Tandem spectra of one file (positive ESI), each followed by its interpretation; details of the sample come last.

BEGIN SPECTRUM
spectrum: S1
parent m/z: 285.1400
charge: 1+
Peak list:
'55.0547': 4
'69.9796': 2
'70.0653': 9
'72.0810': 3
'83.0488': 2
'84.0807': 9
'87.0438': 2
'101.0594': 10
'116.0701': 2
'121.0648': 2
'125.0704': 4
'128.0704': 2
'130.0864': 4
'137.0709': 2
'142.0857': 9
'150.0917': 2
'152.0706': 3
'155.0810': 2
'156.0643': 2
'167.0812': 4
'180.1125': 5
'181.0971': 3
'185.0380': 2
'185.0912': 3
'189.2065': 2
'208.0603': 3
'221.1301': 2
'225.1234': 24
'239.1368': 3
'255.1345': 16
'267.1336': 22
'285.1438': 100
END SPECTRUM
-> Small ions: 150.0917 C9H12NO+, 130.0864 C6H12NO2+, 128.0704 C6H10NO2+, 116.0701 C5H10NO2+, 101.0594 C5H9O2+, 87.0438 C4H7O2+, 84.0807 C5H10N+, 72.0810 C4H10N+, 70.0653 C4H8N+, 55.0547 C4H7+. Possible markers: 84.0807 (lysine or pipecolate immonium), 70.0653 (proline immonium). Elutes at 0.4 min.

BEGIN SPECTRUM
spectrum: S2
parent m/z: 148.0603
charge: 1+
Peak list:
'56.0500': 2
'60.0811': 8 (C3H10N+)
'65.0391': 2
'84.0445': 100 (C4H6NO+)
'84.0809': 17
'85.0649': 3
'85.0845': 2
'91.0541': 2
'92.0574': 2
'101.1153': 3
'102.0550': 36 (C4H8NO2+)
'107.9504': 2
'119.0488': 5
'120.0447': 3
'120.0525': 6
'121.0285': 2
'121.0645': 3
'130.0500': 21 (C5H8NO3+)
'130.0858': 6
'130.9664': 4
'148.0609': 5 (C5H10NO4+ precursor)
END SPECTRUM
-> [M+H]+ of C5H9NO4, probably glutamic acid, NC(CCC(=O)O)C(=O)O. (p = 0.90). Elutes at 0.4 min.
Possible structures for C5H9NO4 [M+H]+ (probability): 0.90 glutamic acid, NC(CCC(=O)O)C(=O)O | 0.10 other

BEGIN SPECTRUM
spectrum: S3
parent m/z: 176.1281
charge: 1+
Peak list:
'55.0549': 13 (C4H7+)
'58.0656': 15 (C3H8N+)
'60.0562': 8
'70.0655': 15 (C4H8N+)
'72.0446': 2
'72.0811': 4 (C4H10N+)
'76.0759': 15 (C3H10NO+)
'82.0655': 2
'83.0493': 4 (C5H7O+)
'84.0811': 4 (C5H10N+)
'86.0602': 9 (C4H8NO+)
'87.0442': 14 (C4H7O2+)
'92.0345': 2
'96.0810': 2
'98.0600': 11 (C5H8NO+)
'101.0597': 40 (C5H9O2+)
'108.8698': 2
'112.0757': 11 (C6H10NO+)
'112.0871': 2
'112.1121': 21 (C7H14N+)
'116.0705': 20 (C5H10NO2+)
'130.0329': 2
'130.0865': 8 (C6H12NO2+)
'130.0979': 2
'130.1226': 3 (C7H16NO+)
'140.0706': 7
'140.1069': 58 (C8H14NO+)
'158.0814': 15
'158.1175': 21 (C8H16NO2+)
'159.0764': 2
'160.0763': 2
'167.0562': 2
'169.1314': 2
'176.1284': 100 (C8H18NO3+ precursor)
END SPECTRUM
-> [M+H]+ of C8H17NO3; best candidate, uncertain: 5-(2-hydroxypropylamino)pentanoic acid, CC(O)CNCCCCC(=O)O. (p = 0.61). Elutes at 0.4 min.
Possible structures for C8H17NO3 [M+H]+ (probability): 0.61 5-(2-hydroxypropylamino)pentanoic acid, CC(O)CNCCCCC(=O)O | 0.09 5-(3-hydroxypropylamino)pentanoic acid, O=C(O)CCCCNCCCO | 0.30 other

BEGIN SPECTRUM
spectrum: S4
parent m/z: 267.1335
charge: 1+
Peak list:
'55.0548': 14 (C4H7+)
'57.0338': 2
'59.0496': 2
'69.0338': 2
'70.0655': 5 (C4H8N+)
'83.0493': 4
'84.0448': 2
'84.0810': 9 (C5H10N+)
'86.0967': 3
'96.0445': 2
'101.0597': 26 (C5H9O2+)
'107.0605': 11 (C6H7N2+)
'110.0717': 3
'122.0597': 2
'123.0919': 3
'136.0618': 100
'137.0466': 3
'138.0548': 3
'149.0709': 17 (C8H9N2O+)
'150.0553': 15 (C8H8NO2+)
'150.0771': 3
'161.0701': 3
'164.1073': 4
'167.0811': 30 (C8H11N2O2+)
'179.0814': 4
'196.0725': 3
'197.0552': 21 (C8H9N2O4+)
'208.0609': 3
'223.0720': 4
'223.1082': 3
'223.1430': 4
'231.0468': 2
'249.1235': 3
'250.0832': 4
'251.0635': 4
'267.1344': 88 (C13H19N2O4+ precursor)
END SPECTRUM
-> Tentative composition C13H19N2O4+. This scan alone may not settle the call. (p = 0.79). Elutes at 0.4 min.

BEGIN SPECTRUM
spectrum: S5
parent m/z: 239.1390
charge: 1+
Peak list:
'55.0547': 5 (C4H7+)
'58.0656': 50 (C3H8N+)
'84.0810': 6 (C5H10N+)
'87.0441': 3
'101.0598': 11 (C5H9O2+)
'102.0913': 100 (C5H12NO+)
'112.0392': 3
'136.0759': 5 (C8H10NO+)
'139.0865': 4 (C7H11N2O+)
'140.0342': 33 (C6H6NO3+)
'150.0551': 13 (C8H8NO2+)
'176.0706': 3
'178.0861': 3
'179.0565': 3
'194.0813': 11 (C10H12NO3+)
'221.0924': 6
'222.0762': 4
'224.0897': 7
'239.1392': 27 (C12H19N2O3+ precursor)
END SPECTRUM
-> Likely formula C12H18N2O3 ([M+H]+, ion C12H19N2O3+). This scan alone may not settle the call. (p = 0.84). Elutes at 0.4 min.

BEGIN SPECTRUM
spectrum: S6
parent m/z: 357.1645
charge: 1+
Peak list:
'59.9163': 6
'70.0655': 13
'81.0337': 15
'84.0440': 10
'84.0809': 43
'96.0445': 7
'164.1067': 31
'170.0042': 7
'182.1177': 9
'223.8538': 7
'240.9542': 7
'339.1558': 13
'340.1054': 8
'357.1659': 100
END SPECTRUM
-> Ranked ion formulas (unconfirmed): C16H25N2O7+ (score 0.76, explains 71%). Top candidate: [M+H]+ of C16H24N2O7. Assuming C16H25N2O7+: fragment formulas: 339.1558 C16H23N2O6+, 182.1177 C10H16NO2+, 164.1067 C10H14NO+, 96.0445 C5H6NO+, 84.0809 C5H10N+, 84.0440 C4H6NO+, 81.0337 C5H5O+, 70.0655 C4H8N+. Elutes at 0.4 min.

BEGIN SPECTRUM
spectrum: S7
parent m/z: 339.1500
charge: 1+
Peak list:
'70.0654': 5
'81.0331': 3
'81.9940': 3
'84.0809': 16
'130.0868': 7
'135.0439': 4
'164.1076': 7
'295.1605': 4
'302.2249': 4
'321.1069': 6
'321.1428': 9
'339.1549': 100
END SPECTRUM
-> Neutral losses: CO2 to 295.1605. Small ions: 164.1076 C10H14NO+, 130.0868 C6H12NO2+, 84.0809 C5H10N+, 70.0654 C4H8N+. Possible markers: 84.0809 (lysine or pipecolate immonium), 70.0654 (proline immonium). Elutes at 0.4 min.

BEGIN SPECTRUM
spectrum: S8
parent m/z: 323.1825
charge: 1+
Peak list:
'58.0655': 13 (C3H8N+)
'60.0561': 100
'70.0655': 18 (C4H8N+)
'72.0813': 4 (C4H10N+)
'81.0338': 2
'84.0808': 18 (C5H10N+)
'89.8821': 2
'96.0445': 2
'102.0917': 4
'127.0867': 51 (C6H11N2O+)
'130.0861': 3
'175.1192': 5 (C6H15N4O2+)
'176.0708': 4
'238.1555': 4
'264.1343': 24 (C13H18N3O3+)
'280.1555': 3
'305.1127': 48
'311.1111': 3
END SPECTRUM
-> Tentative composition C14H23N6O3+. (p = 0.58). Elutes at 0.5 min.

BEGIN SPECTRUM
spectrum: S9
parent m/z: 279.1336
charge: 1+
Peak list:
'56.0502': 4 (C3H6N+)
'67.9967': 4
'70.0654': 27 (C4H8N+)
'71.0327': 4
'84.0446': 7 (C4H6NO+)
'84.0808': 33 (C5H10N+)
'85.0989': 4
'98.9757': 4
'104.0533': 5
'114.0551': 5 (C5H8NO2+)
'126.0556': 5 (C6H8NO2+)
'128.0707': 9 (C6H10NO2+)
'130.0864': 9 (C6H12NO2+)
'133.0317': 5
'136.0753': 16 (C8H10NO+)
'142.0862': 23 (C7H12NO2+)
'150.0568': 9
'179.0811': 5 (C9H11N2O2+)
'183.1479': 4
'189.1025': 5 (C11H13N2O+)
'233.0874': 10
'261.0854': 19
'261.1221': 6
'279.1343': 100 (C14H19N2O4+ precursor)
END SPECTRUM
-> Likely formula C14H18N2O4 ([M+H]+, ion C14H19N2O4+). This scan alone may not settle the call. (p = 0.72). Elutes at 0.5 min.
Possible structures for C14H18N2O4 [M+H]+ (probability): 0.11 tyrosyl-proline, NC(Cc1ccc(O)cc1)C(=O)N1CCCC1C(=O)O | 0.89 other

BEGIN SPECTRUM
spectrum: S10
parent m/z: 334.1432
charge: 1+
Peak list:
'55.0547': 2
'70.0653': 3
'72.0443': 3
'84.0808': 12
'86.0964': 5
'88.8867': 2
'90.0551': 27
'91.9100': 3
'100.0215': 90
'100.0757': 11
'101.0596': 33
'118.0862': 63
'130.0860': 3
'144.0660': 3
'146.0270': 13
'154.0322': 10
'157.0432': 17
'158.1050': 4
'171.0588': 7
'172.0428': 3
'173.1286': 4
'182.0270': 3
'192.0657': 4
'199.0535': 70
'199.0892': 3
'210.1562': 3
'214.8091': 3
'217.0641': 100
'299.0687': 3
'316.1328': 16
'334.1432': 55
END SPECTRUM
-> Neutral losses: H2O to 316.1328. Small ions: 118.0862 C5H12NO2+, 101.0596 C5H9O2+, 100.0757 C5H10NO+, 90.0551 C3H8NO2+, 86.0964 C5H12N+, 84.0808 C5H10N+. Ranked ion formulas (unconfirmed): C13H24N3O5S+ (score 0.18, explains 100%). Elutes at 0.5 min.

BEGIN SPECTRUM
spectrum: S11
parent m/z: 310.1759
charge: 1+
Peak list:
'69.0338': 16 (C4H5O+)
'70.0654': 26 (C4H8N+)
'84.0810': 8 (C5H10N+)
'85.0285': 12 (C4H5O2+)
'87.0316': 8
'91.0543': 15 (C7H7+)
'97.0284': 28 (C5H5O2+)
'99.0441': 4 (C5H7O2+)
'103.0540': 4
'112.0392': 9 (C5H6NO2+)
'116.0705': 9 (C5H10NO2+)
'120.0808': 100 (C8H10N+)
'126.0550': 9 (C6H8NO2+)
'127.0391': 22 (C6H7O3+)
'130.0656': 4
'131.0491': 3
'132.0808': 75 (C9H10N+)
'136.0758': 4 (C8H10NO+)
'143.0576': 14
'144.0810': 11 (C10H10N+)
'156.0807': 4
'161.0683': 12
'162.0912': 9 (C10H12NO+)
'166.0862': 58 (C9H12NO2+)
'178.0863': 30 (C10H12NO2+)
'195.1122': 3
'198.0913': 12 (C13H12NO+)
'202.0866': 3
'213.1234': 33 (C10H17N2O3+)
'228.1015': 4
'244.0972': 15
'246.1136': 13
'264.1229': 64 (C14H18NO4+)
'292.1172': 78
'293.1165': 6
'310.1754': 36 (C15H24N3O4+ precursor)
END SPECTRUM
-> Tentatively Pro-Pro-Pro, O=C(O)C1CCCN1C(=O)C1CCCN1C(=O)C1CCCN1 or a related isomer (C15H23N3O4, [M+H]+). (p = 0.63). Elutes at 0.5 min.
Possible structures for C15H23N3O4 [M+H]+ (probability): 0.63 Pro-Pro-Pro, O=C(O)C1CCCN1C(=O)C1CCCN1C(=O)C1CCCN1 | 0.37 other

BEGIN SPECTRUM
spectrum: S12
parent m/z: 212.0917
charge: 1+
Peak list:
'55.0546': 5 (C4H7+)
'70.0653': 5 (C4H8N+)
'72.0809': 2
'83.0492': 2
'84.0808': 6 (C5H10N+)
'86.0962': 3
'87.0442': 50 (C4H7O2+)
'89.0419': 2
'94.0650': 2
'97.0284': 2
'101.0596': 11 (C5H9O2+)
'108.0439': 2
'110.0600': 2
'111.0632': 2
'112.0392': 11 (C5H6NO2+)
'122.0595': 2
'124.0753': 2
'125.0706': 2
'126.0549': 59 (C6H8NO2+)
'138.0366': 2
'138.0548': 3 (C7H8NO2+)
'148.0756': 2
'152.0699': 3 (C8H10NO2+)
'166.0318': 2
'166.0851': 9
'166.0980': 10
'177.1016': 2
'184.0416': 8
'184.0960': 2
'188.9240': 3
'194.0783': 13
'194.0952': 3
'194.1160': 2
'195.1109': 3
'195.1266': 2
'212.0907': 100 (C10H14NO4+ precursor)
END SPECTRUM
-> Likely formula C10H13NO4 ([M+H]+, ion C10H14NO4+). (p = 0.85). Elutes at 0.5 min.

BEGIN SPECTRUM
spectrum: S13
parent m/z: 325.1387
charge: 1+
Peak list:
'70.0654': 7 (C4H8N+)
'80.9947': 3
'84.0808': 22 (C5H10N+)
'86.0965': 3 (C5H12N+)
'110.0715': 5
'129.1017': 4 (C6H13N2O+)
'163.0871': 3 (C9H11N2O+)
'217.0975': 4 (C12H13N2O2+)
'235.1055': 4
'281.1589': 5
'307.0977': 4
'307.1279': 35 (C15H19N2O5+)
'325.1395': 100 (C15H21N2O6+ precursor)
END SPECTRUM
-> Tentative composition C15H21N2O6+. This scan alone may not settle the call. (p = 0.78). Elutes at 0.5 min.

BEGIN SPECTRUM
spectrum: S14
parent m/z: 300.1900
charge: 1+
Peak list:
'55.0547': 4 (C4H7+)
'70.0653': 28 (C4H8N+)
'72.0812': 8 (C4H10N+)
'84.0808': 36 (C5H10N+)
'86.0965': 5 (C5H12N+)
'87.0439': 4 (C4H7O2+)
'87.0615': 3
'98.0965': 4 (C6H12N+)
'114.0658': 4 (C4H8N3O+)
'130.0857': 4 (C6H12NO2+)
'200.0919': 16 (C9H14NO4+)
'201.1253': 4
'211.1438': 4 (C11H19N2O2+)
'236.1268': 5
'237.1599': 7 (C13H21N2O2+)
'254.1398': 4
'255.1701': 44 (C13H23N2O3+)
'282.0971': 6
'282.1333': 6
'300.1916': 100 (C14H26N3O4+ precursor)
END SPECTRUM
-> Tentative composition C14H26N3O4+. This scan alone may not settle the call. (p = 0.66). Elutes at 0.5 min.

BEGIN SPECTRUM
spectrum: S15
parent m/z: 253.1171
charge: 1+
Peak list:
'55.0548': 5 (C4H7+)
'64.0045': 2
'70.0657': 4 (C4H8N+)
'72.0812': 4 (C4H10N+)
'84.0810': 9 (C5H10N+)
'87.0443': 3 (C4H7O2+)
'99.0450': 2 (C5H7O2+)
'101.0596': 12 (C5H9O2+)
'110.0714': 2
'118.0652': 2 (C8H8N+)
'120.0808': 3 (C8H10N+)
'121.0647': 3 (C8H9O+)
'129.1470': 2
'130.0861': 3 (C6H12NO2+)
'136.0614': 4 (C4H10NO4+)
'136.0765': 3 (C8H10NO+)
'137.0457': 23
'138.0188': 14 (C6H4NO3+)
'153.0661': 8 (C7H9N2O2+)
'153.1013': 9 (C8H13N2O+)
'165.1002': 15
'166.0847': 8
'172.0403': 3 (C10H6NO2+)
'193.0970': 2 (C10H13N2O2+)
'207.0781': 3
'208.0612': 4 (C10H10NO4+)
'234.1125': 3
'235.1088': 10
'236.0918': 5 (C12H14NO4+)
'253.1178': 100 (C12H17N2O4+ precursor)
END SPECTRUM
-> Tentative composition C12H17N2O4+. Another ion of the same compound would help confirm this. (p = 0.79). Elutes at 0.5 min.

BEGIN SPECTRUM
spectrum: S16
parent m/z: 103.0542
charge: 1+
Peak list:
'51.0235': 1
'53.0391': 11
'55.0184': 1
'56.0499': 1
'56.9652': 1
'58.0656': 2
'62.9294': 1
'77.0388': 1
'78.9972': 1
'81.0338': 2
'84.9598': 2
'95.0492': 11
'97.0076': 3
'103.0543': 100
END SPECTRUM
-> Composition C8H7+; not identified further. This scan alone may not settle the call. Elutes at 0.5 min.

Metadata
Organism: Mus musculus
Instrument: Q Exactive
Study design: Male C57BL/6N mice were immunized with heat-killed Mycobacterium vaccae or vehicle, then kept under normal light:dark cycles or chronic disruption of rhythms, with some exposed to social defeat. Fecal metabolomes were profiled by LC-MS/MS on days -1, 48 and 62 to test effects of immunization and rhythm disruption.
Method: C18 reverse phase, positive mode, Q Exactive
Strain: C57BL/6N
Latitude and longitude as deposited: 40.10 N, 107.25 W
Social defeat: SD
Setting: normal light:dark cycle
Treatment: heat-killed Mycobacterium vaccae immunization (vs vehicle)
Time: day 48
Material: feces
Dataset: ONR Primary - Stool
Accession: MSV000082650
